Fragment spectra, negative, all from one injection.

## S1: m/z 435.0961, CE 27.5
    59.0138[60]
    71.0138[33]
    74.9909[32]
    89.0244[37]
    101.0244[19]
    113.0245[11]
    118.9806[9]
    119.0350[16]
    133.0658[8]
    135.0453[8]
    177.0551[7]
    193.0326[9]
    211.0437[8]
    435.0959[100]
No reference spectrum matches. Candidate ion formulas, none certain: C17H23O11S-, score 0.29. By mass alone: 133.0658 C9H9O-, 119.0350 C4H7O4-, 113.0245 C5H5O3-, 101.0244 C4H5O3-, 89.0244 C3H5O3-, 71.0138 C3H3O2-, 59.0138 C2H3O2-. Commonly read as 113.0245 (hexuronic acid or hexose fragment), 89.0244 (lactate), though other structures fit.

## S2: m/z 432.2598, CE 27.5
    59.0136[4] (C2H3O2-)
    61.9883[100]
    131.1609[1]
    271.9415[1]
    338.2209[2]
Best ion formula, uncertain: C21H38NO8-.

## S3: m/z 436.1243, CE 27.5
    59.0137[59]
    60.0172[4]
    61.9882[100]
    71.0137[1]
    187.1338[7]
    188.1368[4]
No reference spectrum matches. Candidate ion formulas, none certain: C20H22NO10-, score 0.50. By mass alone: 59.0137 C2H3O2-.

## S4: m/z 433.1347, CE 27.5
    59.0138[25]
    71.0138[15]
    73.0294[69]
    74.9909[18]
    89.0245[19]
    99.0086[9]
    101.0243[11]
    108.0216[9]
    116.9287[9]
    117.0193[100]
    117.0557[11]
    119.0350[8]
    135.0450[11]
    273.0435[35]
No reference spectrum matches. Formula: undetermined. By mass alone: 117.0557 C5H9O3-, 101.0243 C4H5O3-, 99.0086 C4H3O3-, 89.0245 C3H5O3-, 73.0294 C3H5O2-, 71.0138 C3H3O2-, 59.0138 C2H3O2-. Commonly read as 89.0245 (lactate), though other structures fit.

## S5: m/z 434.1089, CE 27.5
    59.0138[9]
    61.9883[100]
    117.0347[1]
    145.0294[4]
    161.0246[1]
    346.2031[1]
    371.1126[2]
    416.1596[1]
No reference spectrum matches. Candidate ion formulas, none certain: C20H20NO10-, score 0.70. By mass alone: 59.0138 C2H3O2-.

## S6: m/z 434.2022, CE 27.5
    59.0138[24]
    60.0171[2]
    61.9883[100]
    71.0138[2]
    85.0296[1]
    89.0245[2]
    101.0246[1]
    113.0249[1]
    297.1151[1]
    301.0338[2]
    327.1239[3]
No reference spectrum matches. Candidate ion formulas, none certain: C19H32NO10-, score 0.38. By mass alone: 59.0138 C2H3O2-.

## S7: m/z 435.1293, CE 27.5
    59.0137[17] (C2H3O2-)
    71.0138[8] (C3H3O2-)
    89.0242[4] (C3H5O3-)
    93.0346[32] (C6H5O-)
    101.0242[4] (C4H5O3-)
    108.0217[100] (C6H4O2-•)
    135.0452[12] (C8H7O2-)
    136.0163[13] (C7H4O3-•)
    137.0243[83] (C7H5O3-)
    151.0394[5]
    179.0348[49] (C9H7O4-)
    209.0455[13] (C10H9O5-)
    239.0557[40] (C11H11O6-)
    435.1316[36] (C21H23O10- precursor)
C21H23O10-; most likely C21H24O10 as [M-H]-. No structure assigned.

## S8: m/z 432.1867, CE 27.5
    59.0138[41] (C2H3O2-)
    60.0172[1]
    61.9883[100]
    71.0138[2]
    89.0246[1]
    101.0246[1]
Best ion formula, uncertain: C19H30NO10-.

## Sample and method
Study organism: Forsythia viridissima
Instrument: Q Exactive
Project: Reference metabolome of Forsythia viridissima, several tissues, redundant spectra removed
